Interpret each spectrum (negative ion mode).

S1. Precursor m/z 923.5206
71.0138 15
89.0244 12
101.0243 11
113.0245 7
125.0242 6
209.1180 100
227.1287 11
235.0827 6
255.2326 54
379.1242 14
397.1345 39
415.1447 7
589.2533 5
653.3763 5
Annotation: Low-mass fragments fit 125.0242 C6H5O3-, 113.0245 C5H5O3-, 101.0243 C4H5O3-, 89.0244 C3H5O3-, 71.0138 C3H3O2-. Energy setting: 27.5.

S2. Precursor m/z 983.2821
85.0295 4 C4H5O2-
93.0345 24 C6H5O-
111.0452 5 C6H7O2-
135.0452 63 C8H7O2-
137.0243 6 C7H5O3-
155.0349 6 C7H7O4-
161.0244 7 C9H5O3-
173.0453 100 C7H9O5-
179.0348 73 C9H7O4-
191.0559 49 C7H11O6-
203.0346 5 C11H7O4-
353.0874 87 C16H17O9-
515.1190 75 C25H23O12-
516.1232 5
Annotation: Ion formula probably C47H51O23-. Energy setting: 27.5.

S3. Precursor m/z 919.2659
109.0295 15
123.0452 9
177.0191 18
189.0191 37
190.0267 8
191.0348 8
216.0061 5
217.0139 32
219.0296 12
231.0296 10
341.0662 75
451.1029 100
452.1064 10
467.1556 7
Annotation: Low-mass fragments fit 123.0452 C7H7O2-, 109.0295 C6H5O2-. Energy setting: 27.5.

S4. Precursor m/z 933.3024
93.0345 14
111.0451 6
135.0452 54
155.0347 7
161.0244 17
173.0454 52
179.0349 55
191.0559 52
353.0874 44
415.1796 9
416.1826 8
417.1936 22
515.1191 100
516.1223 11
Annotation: Low-mass fragments fit 111.0451 C6H7O2-, 93.0345 C6H5O-. Energy setting: 27.5.

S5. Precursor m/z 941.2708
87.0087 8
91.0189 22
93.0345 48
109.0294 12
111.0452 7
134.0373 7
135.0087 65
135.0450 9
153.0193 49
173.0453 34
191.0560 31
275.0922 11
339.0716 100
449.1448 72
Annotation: Low-mass fragments fit 111.0452 C6H7O2-, 109.0294 C6H5O2-, 93.0345 C6H5O-, 87.0087 C3H3O3-. Commonly read as 93.0345 (phenolate), though other structures fit. Energy setting: 27.5.

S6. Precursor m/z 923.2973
87.0451 6 C4H7O2-
109.0295 15 C6H5O2-
123.0452 9 C7H7O2-
177.0192 17 C9H5O4-
189.0191 33
190.0267 7
191.0351 8 C10H7O4-
216.0061 5
217.0139 29
219.0297 11 C11H7O5-
231.0297 10 C12H7O5-
341.0663 69 C18H13O7-
451.1031 100 C24H19O9-
452.1066 9
Annotation: Ion formula probably C46H51O20-. Energy setting: 27.5.

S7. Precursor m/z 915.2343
109.0294 20 C6H5O2-
123.0452 16 C7H7O2-
125.0244 100 C6H5O3-
137.0244 21 C7H5O3-
151.0400 14 C8H7O3-
161.0243 31 C9H5O3-
191.0560 13 C7H11O6-
245.0817 16 C14H13O4-
287.0559 15 C15H11O6-
289.0717 67 C15H13O6-
407.0766 73
425.0873 85 C22H17O9-
451.1028 20 C24H19O9-
577.1346 59 C30H25O12-
Annotation: Ion C46H43O20-, likely [M-H]- of C46H44O20; structure open. Energy setting: 27.5.

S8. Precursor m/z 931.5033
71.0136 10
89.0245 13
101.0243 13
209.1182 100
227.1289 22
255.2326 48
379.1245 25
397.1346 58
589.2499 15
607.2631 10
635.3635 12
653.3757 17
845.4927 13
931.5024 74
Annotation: Low-mass fragments fit 101.0243 C4H5O3-, 89.0245 C3H5O3-, 71.0136 C3H3O2-. Energy setting: 27.5.

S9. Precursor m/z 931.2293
109.0296 22 C6H5O2-
123.0452 15 C7H7O2-
125.0244 100 C6H5O3-
137.0244 25 C7H5O3-
151.0400 15 C8H7O3-
161.0244 34 C9H5O3-
191.0560 67 C7H11O6-
245.0815 18 C14H13O4-
287.0557 14 C15H11O6-
289.0717 59 C15H13O6-
407.0770 66 C22H15O8-
425.0875 76 C22H17O9-
451.1038 18 C24H19O9-
577.1349 75 C30H25O12-
Annotation: Ion C46H43O21-, likely [M+HCOO]- of C45H42O19; structure open. Energy setting: 27.5.

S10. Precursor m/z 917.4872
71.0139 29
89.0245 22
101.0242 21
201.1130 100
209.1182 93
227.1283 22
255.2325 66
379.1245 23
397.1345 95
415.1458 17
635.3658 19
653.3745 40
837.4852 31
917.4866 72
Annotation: Low-mass fragments fit 101.0242 C4H5O3-, 89.0245 C3H5O3-, 71.0139 C3H3O2-. Commonly read as 89.0245 (lactate), though other structures fit. Energy setting: 27.5.

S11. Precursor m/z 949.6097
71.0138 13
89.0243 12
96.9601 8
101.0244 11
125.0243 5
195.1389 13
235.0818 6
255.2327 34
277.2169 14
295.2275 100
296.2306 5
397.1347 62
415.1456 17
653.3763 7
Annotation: Low-mass fragments fit 101.0244 C4H5O3-, 89.0243 C3H5O3-, 71.0138 C3H3O2-. Energy setting: 27.5.

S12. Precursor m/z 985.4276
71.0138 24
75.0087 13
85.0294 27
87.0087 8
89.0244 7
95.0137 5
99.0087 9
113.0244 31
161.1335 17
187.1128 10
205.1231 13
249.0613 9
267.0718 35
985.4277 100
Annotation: Low-mass fragments fit 161.1335 C12H17-, 113.0244 C5H5O3-, 99.0087 C4H3O3-, 95.0137 C5H3O2-, 89.0244 C3H5O3-, 87.0087 C3H3O3-, 85.0294 C4H5O2-, 75.0087 C2H3O3-, 71.0138 C3H3O2-. Commonly read as 113.0244 (hexuronic acid or hexose fragment), 89.0244 (lactate), though other structures fit. Energy setting: 27.5.

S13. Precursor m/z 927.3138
71.0138 51 C3H3O2-
75.0087 28 C2H3O3-
85.0294 50 C4H5O2-
87.0088 17 C3H3O3-
99.0087 26 C4H3O3-
113.0245 56 C5H5O3-
151.0400 24 C8H7O3-
161.1335 38 C12H17-
187.1129 19 C13H15O-
205.1232 34 C13H17O2-
249.0611 19 C9H13O8-
267.0718 70 C9H15O9-
481.1713 15 C23H29O11-
927.3131 100 C42H55O23- precursor
Annotation: Ion formula probably C42H55O23-. Energy setting: 27.5.

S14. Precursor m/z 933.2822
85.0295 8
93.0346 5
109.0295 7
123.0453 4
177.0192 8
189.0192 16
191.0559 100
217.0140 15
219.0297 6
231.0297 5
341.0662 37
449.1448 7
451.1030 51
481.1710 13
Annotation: Low-mass fragments fit 109.0295 C6H5O2-, 85.0295 C4H5O2-. Energy setting: 27.5.

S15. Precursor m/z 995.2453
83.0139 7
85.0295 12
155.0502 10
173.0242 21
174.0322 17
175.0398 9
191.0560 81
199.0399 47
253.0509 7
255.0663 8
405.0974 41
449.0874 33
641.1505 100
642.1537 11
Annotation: Low-mass fragments fit 85.0295 C4H5O2-, 83.0139 C4H3O2-. Energy setting: 27.5.

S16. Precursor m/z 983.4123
71.0138 28 C3H3O2-
75.0087 15 C2H3O3-
85.0295 27 C4H5O2-
87.0087 10 C3H3O3-
89.0244 8 C3H5O3-
96.9600 9
99.0087 14 C4H3O3-
113.0244 37 C5H5O3-
161.1334 19 C12H17-
187.1127 11 C13H15O-
205.1230 15 C13H17O2-
249.0611 10
267.0718 34 C9H15O9-
983.4115 100 C47H67O22- precursor
Annotation: Ion formula probably C47H67O22-. Energy setting: 27.5.
Ranked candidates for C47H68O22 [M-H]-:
- CC1(C(=O)O)CCC2(C(=O)OC3OC(CO)C(O)C(O)C3O)CCC3(C)C(=CCC4C5(C)CCC(OC6OC(C(=O)O)C7OC(O)(C(=O)O)C(OCC(=O)O)OC7C6O)C(C)(C)C5CCC43C)C2C1 (0.14)
- not listed (0.86)

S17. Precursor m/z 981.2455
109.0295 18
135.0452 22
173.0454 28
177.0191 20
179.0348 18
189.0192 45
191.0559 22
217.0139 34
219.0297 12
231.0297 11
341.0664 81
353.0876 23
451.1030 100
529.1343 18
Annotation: Low-mass fragments fit 109.0295 C6H5O2-. Energy setting: 27.5.

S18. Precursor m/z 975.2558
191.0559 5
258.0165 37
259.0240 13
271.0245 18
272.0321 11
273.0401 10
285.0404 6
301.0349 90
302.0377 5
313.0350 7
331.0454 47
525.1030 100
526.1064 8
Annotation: Ion formula probably C48H47O22-. Energy setting: 27.5.

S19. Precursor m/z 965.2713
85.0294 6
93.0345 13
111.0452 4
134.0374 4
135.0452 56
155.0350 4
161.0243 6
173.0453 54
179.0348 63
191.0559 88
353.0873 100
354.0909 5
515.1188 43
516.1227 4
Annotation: Low-mass fragments fit 93.0345 C6H5O-, 85.0294 C4H5O2-. Energy setting: 27.5.

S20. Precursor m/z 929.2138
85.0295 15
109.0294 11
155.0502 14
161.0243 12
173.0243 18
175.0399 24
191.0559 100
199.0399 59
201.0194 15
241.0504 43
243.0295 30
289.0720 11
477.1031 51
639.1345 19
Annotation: Low-mass fragments fit 109.0294 C6H5O2-, 85.0295 C4H5O2-. Energy setting: 27.5.

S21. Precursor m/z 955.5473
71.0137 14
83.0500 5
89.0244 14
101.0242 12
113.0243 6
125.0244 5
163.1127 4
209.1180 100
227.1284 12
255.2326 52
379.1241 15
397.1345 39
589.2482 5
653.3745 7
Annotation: Low-mass fragments fit 113.0243 C5H5O3-, 101.0242 C4H5O3-, 89.0244 C3H5O3-, 71.0137 C3H3O2-. Energy setting: 27.5.

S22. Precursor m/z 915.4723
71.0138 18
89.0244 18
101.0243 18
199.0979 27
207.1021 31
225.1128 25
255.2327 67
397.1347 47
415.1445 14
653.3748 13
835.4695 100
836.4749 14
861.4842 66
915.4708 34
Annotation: Low-mass fragments fit 101.0243 C4H5O3-, 89.0244 C3H5O3-, 71.0138 C3H3O2-. Commonly read as 89.0244 (lactate), though other structures fit. Energy setting: 27.5.

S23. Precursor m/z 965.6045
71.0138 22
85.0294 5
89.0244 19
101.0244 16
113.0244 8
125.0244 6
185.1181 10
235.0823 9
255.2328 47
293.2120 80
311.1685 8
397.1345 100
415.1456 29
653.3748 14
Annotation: Low-mass fragments fit 125.0244 C6H5O3-, 113.0244 C5H5O3-, 101.0244 C4H5O3-, 89.0244 C3H5O3-, 85.0294 C4H5O2-, 71.0138 C3H3O2-. Commonly read as 89.0244 (lactate), though other structures fit. Energy setting: 27.5.

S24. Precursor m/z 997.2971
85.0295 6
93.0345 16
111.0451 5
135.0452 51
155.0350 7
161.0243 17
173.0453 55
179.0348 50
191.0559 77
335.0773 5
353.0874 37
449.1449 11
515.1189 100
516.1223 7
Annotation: Low-mass fragments fit 111.0451 C6H7O2-, 93.0345 C6H5O-, 85.0295 C4H5O2-. Commonly read as 93.0345 (phenolate), though other structures fit. Energy setting: 27.5.

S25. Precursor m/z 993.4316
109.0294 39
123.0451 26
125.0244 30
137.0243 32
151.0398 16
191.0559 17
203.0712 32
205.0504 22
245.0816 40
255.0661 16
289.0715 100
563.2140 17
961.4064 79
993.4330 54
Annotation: Precursor loses CH4O to 961.4064. Low-mass fragments fit 137.0243 C7H5O3-, 125.0244 C6H5O3-, 123.0451 C7H7O2-, 109.0294 C6H5O2-. Commonly read as 137.0243 (hydroxybenzoate), though other structures fit. Energy setting: 27.5.

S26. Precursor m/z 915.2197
93.0346 15 C6H5O-
111.0451 6 C6H7O2-
133.0295 7 C8H5O2-
135.0452 70 C8H7O2-
155.0349 8 C7H7O4-
161.0243 22 C9H5O3-
173.0453 60 C7H9O5-
179.0348 67 C9H7O4-
191.0559 65 C7H11O6-
335.0764 6
353.0872 63
399.1842 77
515.1188 100 C25H23O12-
516.1223 11
Annotation: Ion formula probably C42H43O23-. Energy setting: 27.5.

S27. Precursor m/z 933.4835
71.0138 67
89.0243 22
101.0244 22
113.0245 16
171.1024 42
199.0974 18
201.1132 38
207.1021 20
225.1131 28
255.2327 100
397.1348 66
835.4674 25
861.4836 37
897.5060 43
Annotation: Low-mass fragments fit 113.0245 C5H5O3-, 101.0244 C4H5O3-, 89.0243 C3H5O3-, 71.0138 C3H3O2-. Commonly read as 113.0245 (hexuronic acid or hexose fragment), 89.0243 (lactate), though other structures fit. Energy setting: 27.5.

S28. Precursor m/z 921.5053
71.0137 14 C3H3O2-
99.0087 18 C4H3O3-
101.0243 10 C4H5O3-
145.0294 13 C9H5O2-
163.1129 9 C11H15O-
181.1232 12 C11H17O2-
207.1025 42 C12H15O3-
225.1130 68 C12H17O4-
243.1234 22 C12H19O5-
255.2327 57 C16H31O2-
397.1342 10
605.2451 17 C27H41O15-
861.4845 100 C43H73O17- loss of C2H4O2
862.4876 18
Annotation: Ion formula probably C45H77O19-. Energy setting: 27.5.

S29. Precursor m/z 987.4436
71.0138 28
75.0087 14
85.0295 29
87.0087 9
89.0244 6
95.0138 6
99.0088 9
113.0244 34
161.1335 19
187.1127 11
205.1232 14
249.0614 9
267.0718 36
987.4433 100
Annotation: Low-mass fragments fit 161.1335 C12H17-, 113.0244 C5H5O3-, 99.0088 C4H3O3-, 95.0138 C5H3O2-, 89.0244 C3H5O3-, 87.0087 C3H3O3-, 85.0295 C4H5O2-, 75.0087 C2H3O3-, 71.0138 C3H3O2-. Commonly read as 113.0244 (hexuronic acid or hexose fragment), 89.0244 (lactate), though other structures fit. Energy setting: 27.5.

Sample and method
Study organism: Coffea arabica
Mass spectrometer: Q Exactive
Project: Reference metabolome of Coffea arabica, several tissues, redundant spectra removed
